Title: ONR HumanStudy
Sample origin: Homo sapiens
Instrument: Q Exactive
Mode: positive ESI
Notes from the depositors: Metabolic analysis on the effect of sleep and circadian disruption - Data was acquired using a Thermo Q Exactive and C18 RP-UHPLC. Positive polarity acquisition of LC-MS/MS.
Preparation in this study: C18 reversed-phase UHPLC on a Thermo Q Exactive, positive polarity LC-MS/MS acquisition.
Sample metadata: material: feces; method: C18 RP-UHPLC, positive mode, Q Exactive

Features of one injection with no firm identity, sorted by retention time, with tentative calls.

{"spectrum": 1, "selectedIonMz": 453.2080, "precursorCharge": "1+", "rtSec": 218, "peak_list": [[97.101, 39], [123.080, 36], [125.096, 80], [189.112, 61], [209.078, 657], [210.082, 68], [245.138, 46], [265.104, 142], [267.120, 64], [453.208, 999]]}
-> C21H34NaO9+; most likely C21H34O9 as [M+Na]+. No structure assigned.
Peak assignments: 453.208 C21H34NaO9+ (precursor) | 267.120 C12H20NaO5+ | 265.104 C12H18NaO5+ | 245.138 C12H21O5+ | 209.078 C9H14NaO4+ | 189.112 C9H17O4+ | 97.101 C7H13+

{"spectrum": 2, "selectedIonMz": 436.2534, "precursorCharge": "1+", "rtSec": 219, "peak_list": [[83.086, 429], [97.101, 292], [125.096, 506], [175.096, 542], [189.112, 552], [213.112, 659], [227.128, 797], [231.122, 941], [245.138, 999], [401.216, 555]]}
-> Ion formula probably C20H38NO9+.
Peak assignments: 401.216 C20H33O8+ (loss of H2O + NH3) | 245.138 C12H21O5+ | 231.122 C11H19O5+ | 227.128 C12H19O4+ | 213.112 C11H17O4+ | 189.112 C9H17O4+ | 175.096 C8H15O4+ | 97.101 C7H13+ | 83.086 C6H11+

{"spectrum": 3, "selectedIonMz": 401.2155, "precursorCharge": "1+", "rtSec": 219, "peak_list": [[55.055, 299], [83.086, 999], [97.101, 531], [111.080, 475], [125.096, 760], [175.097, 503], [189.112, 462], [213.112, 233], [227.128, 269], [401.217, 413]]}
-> Ion formula probably C20H33O8+.
Peak assignments: 401.217 C20H33O8+ (precursor) | 227.128 C12H19O4+ | 213.112 C11H17O4+ | 189.112 C9H17O4+ | 175.097 C8H15O4+ | 111.080 C7H11O+ | 97.101 C7H13+ | 83.086 C6H11+ | 55.055 C4H7+

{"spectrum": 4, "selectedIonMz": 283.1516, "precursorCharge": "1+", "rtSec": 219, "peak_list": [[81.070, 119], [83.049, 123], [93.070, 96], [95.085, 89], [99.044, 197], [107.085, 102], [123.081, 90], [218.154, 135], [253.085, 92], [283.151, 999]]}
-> Fragments with one fitting formula: 107.085 C8H11+, 95.085 C7H11+, 93.070 C7H9+, 81.070 C6H9+.

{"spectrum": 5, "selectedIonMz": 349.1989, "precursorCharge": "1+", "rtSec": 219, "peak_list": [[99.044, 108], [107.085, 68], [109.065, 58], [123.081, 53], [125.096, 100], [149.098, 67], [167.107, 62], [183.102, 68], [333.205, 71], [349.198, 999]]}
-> Ion formula probably C20H29O5+. This ion alone may not settle the call.
Peak assignments: 349.198 C20H29O5+ (precursor) | 183.102 C10H15O3+ | 167.107 C10H15O2+ | 109.065 C7H9O+ | 107.085 C8H11+ | 99.044 C5H7O2+

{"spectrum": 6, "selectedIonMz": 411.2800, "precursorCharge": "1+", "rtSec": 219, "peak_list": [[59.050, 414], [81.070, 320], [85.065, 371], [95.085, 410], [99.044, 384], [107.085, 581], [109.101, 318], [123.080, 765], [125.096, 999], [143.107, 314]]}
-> Fragments with one fitting formula: 109.101 C8H13+, 107.085 C8H11+, 95.085 C7H11+, 81.070 C6H9+, 59.050 C3H7O+.

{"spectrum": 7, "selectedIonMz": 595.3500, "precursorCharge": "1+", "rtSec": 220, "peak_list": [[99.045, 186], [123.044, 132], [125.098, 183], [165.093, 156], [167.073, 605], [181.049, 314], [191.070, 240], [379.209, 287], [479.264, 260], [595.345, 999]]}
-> Fragments with one fitting formula: 99.045 C5H7O2+.

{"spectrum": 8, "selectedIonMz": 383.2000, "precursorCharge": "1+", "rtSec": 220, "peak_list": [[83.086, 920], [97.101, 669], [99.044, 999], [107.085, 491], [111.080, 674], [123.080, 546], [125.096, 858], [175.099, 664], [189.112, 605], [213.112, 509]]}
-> Ion formula probably C18H32NaO7+. This spectrum alone may not be enough to confirm it.
Peak assignments: 213.112 C11H17O4+ | 189.112 C9H17O4+ | 111.080 C7H11O+ | 107.085 C8H11+ | 99.044 C5H7O2+ | 97.101 C7H13+ | 83.086 C6H11+
Structure candidates for C18H32O7 [M+Na]+, most likely first: Tributyl citrate, CCCCOC(=O)CC(O)(CC(=O)OCCCC)C(=O)OCCCC (43%) | not listed (57%)

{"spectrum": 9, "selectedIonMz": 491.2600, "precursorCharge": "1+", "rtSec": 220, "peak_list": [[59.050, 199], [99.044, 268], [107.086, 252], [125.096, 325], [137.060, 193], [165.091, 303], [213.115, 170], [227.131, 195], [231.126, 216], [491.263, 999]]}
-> C25H40NaO8+; most likely C25H40O8 as [M+Na]+. No structure assigned. This scan alone may not settle the call.
Peak assignments: 491.263 C25H40NaO8+ (precursor) | 165.091 C10H13O2+ | 137.060 C8H9O2+ | 107.086 C8H11+ | 99.044 C5H7O2+ | 59.050 C3H7O+

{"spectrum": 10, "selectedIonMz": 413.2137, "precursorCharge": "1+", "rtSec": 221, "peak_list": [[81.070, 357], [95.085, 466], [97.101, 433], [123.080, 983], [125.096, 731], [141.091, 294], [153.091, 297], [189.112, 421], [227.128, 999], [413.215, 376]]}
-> Ion formula probably C21H33O8+. This ion alone may not settle the call.
Peak assignments: 413.215 C21H33O8+ (precursor) | 227.128 C12H19O4+ | 189.112 C9H17O4+ | 153.091 C9H13O2+ | 141.091 C8H13O2+ | 97.101 C7H13+ | 95.085 C7H11+ | 81.070 C6H9+

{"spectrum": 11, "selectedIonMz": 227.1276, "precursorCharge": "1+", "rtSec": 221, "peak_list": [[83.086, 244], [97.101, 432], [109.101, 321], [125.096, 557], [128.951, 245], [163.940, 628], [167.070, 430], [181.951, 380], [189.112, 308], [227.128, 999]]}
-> Ion formula C12H19O4+; adduct and structure open. May be an in-source fragment.
Peak assignments: 227.128 C12H19O4+ (precursor) | 189.112 C9H17O4+ (loss of C3H2) | 167.070 C9H11O3+ (loss of C3H8O) | 109.101 C8H13+ | 97.101 C7H13+ | 83.086 C6H11+

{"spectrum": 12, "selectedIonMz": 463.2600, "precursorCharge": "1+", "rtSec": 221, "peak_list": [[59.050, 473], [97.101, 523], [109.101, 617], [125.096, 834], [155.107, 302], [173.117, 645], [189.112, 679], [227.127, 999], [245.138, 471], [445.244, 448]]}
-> Fragments with one fitting formula: 109.101 C8H13+, 97.101 C7H13+, 59.050 C3H7O+.

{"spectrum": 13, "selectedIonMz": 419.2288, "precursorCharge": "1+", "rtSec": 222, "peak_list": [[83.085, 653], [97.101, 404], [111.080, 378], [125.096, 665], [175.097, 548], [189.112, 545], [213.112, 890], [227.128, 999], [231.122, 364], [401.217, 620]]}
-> Ion formula probably C20H35O9+.
Peak assignments: 401.217 C20H33O8+ (loss of H2O) | 231.122 C11H19O5+ | 227.128 C12H19O4+ | 213.112 C11H17O4+ | 189.112 C9H17O4+ | 175.097 C8H15O4+ | 111.080 C7H11O+ | 97.101 C7H13+ | 83.085 C6H11+

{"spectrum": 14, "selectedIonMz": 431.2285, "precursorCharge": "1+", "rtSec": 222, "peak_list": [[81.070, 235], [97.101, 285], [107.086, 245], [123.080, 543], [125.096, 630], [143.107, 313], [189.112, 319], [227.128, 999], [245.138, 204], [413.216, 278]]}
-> Ion formula probably C21H35O9+.
Peak assignments: 413.216 C21H33O8+ (loss of H2O) | 245.138 C12H21O5+ | 227.128 C12H19O4+ | 189.112 C9H17O4+ | 143.107 C8H15O2+ | 107.086 C8H11+ | 97.101 C7H13+ | 81.070 C6H9+

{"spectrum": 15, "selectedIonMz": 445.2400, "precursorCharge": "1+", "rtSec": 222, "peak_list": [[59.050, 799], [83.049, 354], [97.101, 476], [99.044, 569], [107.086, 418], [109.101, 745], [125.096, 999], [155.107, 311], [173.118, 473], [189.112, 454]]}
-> Ion formula probably C22H37O9+. This scan alone may not settle the call.
Peak assignments: 189.112 C9H17O4+ | 173.118 C9H17O3+ | 155.107 C9H15O2+ | 109.101 C8H13+ | 107.086 C8H11+ | 99.044 C5H7O2+ | 97.101 C7H13+ | 83.049 C5H7O+ | 59.050 C3H7O+

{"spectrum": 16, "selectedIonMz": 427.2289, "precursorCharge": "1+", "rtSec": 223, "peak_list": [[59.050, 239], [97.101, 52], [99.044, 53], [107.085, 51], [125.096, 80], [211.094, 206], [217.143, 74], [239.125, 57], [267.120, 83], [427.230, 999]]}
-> Ion formula probably C20H36NaO8+.
Peak assignments: 427.230 C20H36NaO8+ (precursor) | 267.120 C12H20NaO5+ | 239.125 C11H20NaO4+ | 217.143 C11H21O4+ | 211.094 C9H16NaO4+ | 107.085 C8H11+ | 99.044 C5H7O2+ | 97.101 C7H13+ | 59.050 C3H7O+

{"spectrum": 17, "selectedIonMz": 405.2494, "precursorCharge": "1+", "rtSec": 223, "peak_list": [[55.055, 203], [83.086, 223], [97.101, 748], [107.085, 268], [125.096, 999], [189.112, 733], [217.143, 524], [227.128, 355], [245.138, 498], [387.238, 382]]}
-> Ion formula probably C20H37O8+.
Peak assignments: 387.238 C20H35O7+ (loss of H2O) | 245.138 C12H21O5+ | 227.128 C12H19O4+ | 217.143 C11H21O4+ | 189.112 C9H17O4+ | 107.085 C8H11+ | 97.101 C7H13+ | 83.086 C6H11+ | 55.055 C4H7+

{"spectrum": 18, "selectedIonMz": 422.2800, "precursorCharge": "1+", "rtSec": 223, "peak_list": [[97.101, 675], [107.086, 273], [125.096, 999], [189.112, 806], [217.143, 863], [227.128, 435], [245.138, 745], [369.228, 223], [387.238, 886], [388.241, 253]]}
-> Fragments with one fitting formula: 107.086 C8H11+, 97.101 C7H13+.

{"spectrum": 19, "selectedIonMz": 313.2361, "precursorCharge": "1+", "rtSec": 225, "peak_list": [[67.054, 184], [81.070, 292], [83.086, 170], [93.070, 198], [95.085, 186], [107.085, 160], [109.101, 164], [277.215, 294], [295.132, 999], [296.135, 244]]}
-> Ion formula C18H33O4+; adduct and structure open.
Peak assignments: 277.215 C18H29O2+ (loss of 2 H2O) | 109.101 C8H13+ | 107.085 C8H11+ | 95.085 C7H11+ | 93.070 C7H9+ | 83.086 C6H11+ | 81.070 C6H9+ | 67.054 C5H7+

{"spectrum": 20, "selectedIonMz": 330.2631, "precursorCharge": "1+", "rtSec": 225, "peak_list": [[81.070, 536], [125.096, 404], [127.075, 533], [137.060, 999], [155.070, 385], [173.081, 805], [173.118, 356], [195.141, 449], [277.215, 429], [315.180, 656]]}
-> C18H36NO4+; most likely C18H32O4 as [M+NH4]+. No structure assigned.
Peak assignments: 277.215 C18H29O2+ (loss of 2 H2O + NH3) | 173.118 C9H17O3+ | 173.081 C8H13O4+ | 155.070 C8H11O3+ | 137.060 C8H9O2+ | 127.075 C7H11O2+ | 81.070 C6H9+

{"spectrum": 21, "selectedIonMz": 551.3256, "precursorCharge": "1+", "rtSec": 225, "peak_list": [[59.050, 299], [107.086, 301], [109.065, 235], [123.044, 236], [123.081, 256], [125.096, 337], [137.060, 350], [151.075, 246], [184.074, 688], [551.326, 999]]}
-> Fragments with one fitting formula: 107.086 C8H11+, 59.050 C3H7O+.

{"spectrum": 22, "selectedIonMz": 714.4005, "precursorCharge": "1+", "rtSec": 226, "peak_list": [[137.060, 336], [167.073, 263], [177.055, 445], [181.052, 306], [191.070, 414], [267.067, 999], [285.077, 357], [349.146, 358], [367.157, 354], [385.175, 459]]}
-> No confident match or formula.

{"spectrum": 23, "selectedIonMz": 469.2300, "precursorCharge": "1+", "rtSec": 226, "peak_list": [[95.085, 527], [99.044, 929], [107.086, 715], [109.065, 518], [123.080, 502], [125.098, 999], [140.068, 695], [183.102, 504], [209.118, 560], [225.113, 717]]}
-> Fragments with one fitting formula: 107.086 C8H11+, 95.085 C7H11+.

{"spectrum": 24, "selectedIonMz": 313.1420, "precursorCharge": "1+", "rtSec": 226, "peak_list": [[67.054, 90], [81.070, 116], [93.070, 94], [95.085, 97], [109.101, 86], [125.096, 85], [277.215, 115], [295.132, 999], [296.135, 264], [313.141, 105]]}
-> C19H21O4+; most likely C19H20O4 as [M+H]+. No structure assigned.
Peak assignments: 313.141 C19H21O4+ (precursor) | 295.132 C19H19O3+ (loss of H2O) | 109.101 C8H13+ | 95.085 C7H11+ | 93.070 C7H9+ | 81.070 C6H9+ | 67.054 C5H7+

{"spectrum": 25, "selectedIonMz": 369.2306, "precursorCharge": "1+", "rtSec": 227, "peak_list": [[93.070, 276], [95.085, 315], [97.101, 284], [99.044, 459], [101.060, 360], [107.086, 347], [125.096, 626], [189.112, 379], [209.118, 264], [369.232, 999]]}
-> Fragments with one fitting formula: 107.086 C8H11+, 97.101 C7H13+, 95.085 C7H11+, 93.070 C7H9+.

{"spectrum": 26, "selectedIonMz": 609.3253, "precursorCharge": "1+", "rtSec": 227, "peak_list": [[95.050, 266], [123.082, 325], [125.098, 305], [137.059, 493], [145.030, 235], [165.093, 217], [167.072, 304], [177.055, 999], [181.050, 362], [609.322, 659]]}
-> Fragments with one fitting formula: 95.050 C6H7O+.

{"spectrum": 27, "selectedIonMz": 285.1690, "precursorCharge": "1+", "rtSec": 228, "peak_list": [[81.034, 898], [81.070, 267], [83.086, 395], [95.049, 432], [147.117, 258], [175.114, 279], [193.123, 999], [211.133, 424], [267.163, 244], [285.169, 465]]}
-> C15H25O5+; most likely C15H24O5 as [M+H]+. No structure assigned.
Peak assignments: 285.169 C15H25O5+ (precursor) | 211.133 C12H19O3+ (loss of C3H6O2) | 193.123 C12H17O2+ (loss of C3H8O3) | 147.117 C11H15+ | 95.049 C6H7O+ | 83.086 C6H11+ | 81.070 C6H9+ | 81.034 C5H5O+
Structure candidates for C15H24O5 [M+H]+, most likely first: O=C(CCCCCCCc1ccco1)OCC(O)CO (in silico) (11%) | CCC=CCC1C(=O)CCC1CC(=O)OCC(O)CO (10%) | not listed (79%)

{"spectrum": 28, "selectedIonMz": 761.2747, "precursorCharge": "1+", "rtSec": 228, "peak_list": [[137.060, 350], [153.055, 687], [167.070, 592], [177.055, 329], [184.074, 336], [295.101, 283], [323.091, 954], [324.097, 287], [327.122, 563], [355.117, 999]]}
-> Unknown.

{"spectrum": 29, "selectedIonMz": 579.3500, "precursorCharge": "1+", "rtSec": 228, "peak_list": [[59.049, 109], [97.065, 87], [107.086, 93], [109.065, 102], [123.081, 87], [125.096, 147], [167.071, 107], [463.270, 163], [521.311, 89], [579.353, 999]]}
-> Fragments with one fitting formula: 107.086 C8H11+, 59.049 C3H7O+. Formula candidates: C32H51O9+ 0.26.

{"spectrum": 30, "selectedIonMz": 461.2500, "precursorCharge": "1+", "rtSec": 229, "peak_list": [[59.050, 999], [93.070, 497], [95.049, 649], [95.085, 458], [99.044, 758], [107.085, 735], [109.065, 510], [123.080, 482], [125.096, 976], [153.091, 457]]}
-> C26H37O7+; most likely C26H36O7 as [M+H]+. No structure assigned. This scan alone may not settle the call.
Peak assignments: 153.091 C9H13O2+ | 109.065 C7H9O+ | 107.085 C8H11+ | 99.044 C5H7O2+ | 95.085 C7H11+ | 95.049 C6H7O+ | 93.070 C7H9+ | 59.050 C3H7O+

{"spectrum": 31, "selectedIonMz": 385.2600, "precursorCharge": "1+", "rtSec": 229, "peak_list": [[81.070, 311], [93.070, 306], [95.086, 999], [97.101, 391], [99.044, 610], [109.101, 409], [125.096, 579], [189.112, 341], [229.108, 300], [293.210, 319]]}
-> Ion formula probably C21H37O6+.
Peak assignments: 293.210 C18H29O3+ (loss of C3H8O3) | 229.108 C11H17O5+ | 189.112 C9H17O4+ | 109.101 C8H13+ | 99.044 C5H7O2+ | 97.101 C7H13+ | 95.086 C7H11+ | 93.070 C7H9+ | 81.070 C6H9+

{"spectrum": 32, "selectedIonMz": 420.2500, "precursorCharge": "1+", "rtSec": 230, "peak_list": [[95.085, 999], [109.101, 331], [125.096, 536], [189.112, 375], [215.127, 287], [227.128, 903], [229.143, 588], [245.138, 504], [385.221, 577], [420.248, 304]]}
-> Fragments with one fitting formula: 109.101 C8H13+, 95.085 C7H11+. Formula candidates: C22H34N3O5+ 0.08.

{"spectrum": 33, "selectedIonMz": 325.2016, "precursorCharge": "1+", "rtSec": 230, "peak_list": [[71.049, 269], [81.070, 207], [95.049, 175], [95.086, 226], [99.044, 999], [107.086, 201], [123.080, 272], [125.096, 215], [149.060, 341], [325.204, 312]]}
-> C18H29O5+; most likely C18H28O5 as [M+H]+. No structure assigned.
Peak assignments: 325.204 C18H29O5+ (precursor) | 149.060 C9H9O2+ | 107.086 C8H11+ | 99.044 C5H7O2+ | 95.086 C7H11+ | 95.049 C6H7O+ | 81.070 C6H9+ | 71.049 C4H7O+
Structure candidates for C18H28O5 [M+H]+, most likely first: Hymeglusin, CC(=CC(=O)O)C=C(C)CC(C)CCCCC1OC(=O)C1CO (9%) | CC12CC3OCCCC3OC1CC1OC3CCCOC3CC1O2 (5%) | not listed (86%)

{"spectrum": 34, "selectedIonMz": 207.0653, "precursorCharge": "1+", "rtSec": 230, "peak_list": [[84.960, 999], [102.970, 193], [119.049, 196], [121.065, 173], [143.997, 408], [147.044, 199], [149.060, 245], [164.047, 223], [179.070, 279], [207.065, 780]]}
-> Ion formula probably C11H11O4+.
